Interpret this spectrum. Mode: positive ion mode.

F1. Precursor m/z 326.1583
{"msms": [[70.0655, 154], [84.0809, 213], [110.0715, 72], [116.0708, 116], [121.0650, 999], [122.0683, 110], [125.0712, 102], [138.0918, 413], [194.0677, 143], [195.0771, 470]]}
Low-mass fragments fit 138.0918 C8H12NO+, 125.0712 C6H9N2O+, 121.0650 C8H9O+, 116.0708 C5H10NO2+, 84.0809 C5H10N+, 70.0655 C4H8N+. Commonly read as 84.0809 (lysine or pipecolate immonium), 70.0655 (proline immonium), though other structures fit. Formula: undetermined. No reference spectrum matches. Eluted at 22 s.

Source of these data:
Source: Mus musculus
MS platform: Q Exactive
Preparation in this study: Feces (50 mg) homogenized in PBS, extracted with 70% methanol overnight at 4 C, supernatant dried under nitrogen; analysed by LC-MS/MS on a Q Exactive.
Run details: material: feces; treatment: mono-colonized with Enterococcus faecalis
Project: Mono-Colonized GF Reporter Mice
